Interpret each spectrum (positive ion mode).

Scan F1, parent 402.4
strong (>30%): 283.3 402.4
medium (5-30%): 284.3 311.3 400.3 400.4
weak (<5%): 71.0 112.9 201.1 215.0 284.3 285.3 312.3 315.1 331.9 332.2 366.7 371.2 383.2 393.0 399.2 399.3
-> Best ion formula, uncertain: C23H48NO4+. A better scan would help confirm this. Estimated probability 0.75. Observed at 1.0 min.
Chance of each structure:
2-hexadecanoyloxyethyl-bis(2-hydroxyethyl)-methylazanium, CCCCCCCCCCCCCCCC(=O)OCC[N+](C)(CCO)CCO as [M]+ (31%)
2-[2-[2-(methylamino)ethoxy]ethoxy]ethyl hexadecanoate, CCCCCCCCCCCCCCCC(=O)OCCOCCOCCNC as [M+H]+ (4%)
none of these (65%)

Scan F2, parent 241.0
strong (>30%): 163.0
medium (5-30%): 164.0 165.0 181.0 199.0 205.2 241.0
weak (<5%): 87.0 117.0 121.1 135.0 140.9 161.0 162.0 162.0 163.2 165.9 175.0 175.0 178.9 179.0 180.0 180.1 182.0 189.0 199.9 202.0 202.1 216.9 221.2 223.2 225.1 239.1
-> Reads as inorganic or metal-containing ion. Estimated probability 0.80. Observed at 1.1 min.

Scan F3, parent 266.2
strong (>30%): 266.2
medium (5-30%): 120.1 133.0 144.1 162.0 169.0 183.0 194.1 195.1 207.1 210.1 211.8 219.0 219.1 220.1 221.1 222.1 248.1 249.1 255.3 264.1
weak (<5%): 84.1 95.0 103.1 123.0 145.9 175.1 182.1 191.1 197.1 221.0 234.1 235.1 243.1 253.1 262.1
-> Best ion formula, uncertain: C18H20NO+. Observed at 2.8 min.

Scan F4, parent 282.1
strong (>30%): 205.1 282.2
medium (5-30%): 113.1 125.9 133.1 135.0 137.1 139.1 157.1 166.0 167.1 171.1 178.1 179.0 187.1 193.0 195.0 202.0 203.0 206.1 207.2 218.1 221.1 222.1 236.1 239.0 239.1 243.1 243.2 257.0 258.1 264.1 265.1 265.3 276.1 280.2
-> Best ion formula, uncertain: C18H20NO2+. A better scan would help confirm this. Observed at 2.9 min.

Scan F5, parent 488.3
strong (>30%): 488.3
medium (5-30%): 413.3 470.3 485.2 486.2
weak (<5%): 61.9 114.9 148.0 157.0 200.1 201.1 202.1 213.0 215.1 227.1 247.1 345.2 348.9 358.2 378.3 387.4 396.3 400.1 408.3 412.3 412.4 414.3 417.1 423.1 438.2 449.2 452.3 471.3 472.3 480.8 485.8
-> Best ion formula, uncertain: C26H43NNaO6+. Observed at 3.1 min.

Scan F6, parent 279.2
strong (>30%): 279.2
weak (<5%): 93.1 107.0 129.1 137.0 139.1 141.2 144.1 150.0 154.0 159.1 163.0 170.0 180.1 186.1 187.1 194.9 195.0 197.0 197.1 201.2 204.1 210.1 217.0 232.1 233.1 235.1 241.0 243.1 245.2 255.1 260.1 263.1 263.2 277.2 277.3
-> Best ion formula, uncertain: C15H23N2O3+. A better scan would help confirm this. Observed at 3.1 min.

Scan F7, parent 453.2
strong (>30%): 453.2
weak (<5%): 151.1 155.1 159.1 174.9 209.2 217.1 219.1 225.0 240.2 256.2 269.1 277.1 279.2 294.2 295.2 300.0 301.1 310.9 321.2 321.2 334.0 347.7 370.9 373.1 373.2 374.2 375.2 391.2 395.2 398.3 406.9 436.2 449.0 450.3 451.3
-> Best ion formula, uncertain: C24H30KO6+. This ion alone may not settle the call. Observed at 3.7 min.

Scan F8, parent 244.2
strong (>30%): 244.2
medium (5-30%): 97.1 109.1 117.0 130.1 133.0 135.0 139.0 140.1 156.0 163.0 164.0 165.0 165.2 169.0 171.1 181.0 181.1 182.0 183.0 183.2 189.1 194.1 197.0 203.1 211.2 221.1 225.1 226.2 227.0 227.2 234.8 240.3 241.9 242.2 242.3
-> Best ion formula, uncertain: C14H30NO2+. Observed at 4.0 min.

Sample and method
Source: Cyanobacteria
Mass spectrometer: maXis
Preparation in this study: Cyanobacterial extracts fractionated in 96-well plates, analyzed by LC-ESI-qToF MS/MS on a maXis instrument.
Method: LC-ESI-qToF MS/MS, maXis
Title: Cyanobacteria
Repository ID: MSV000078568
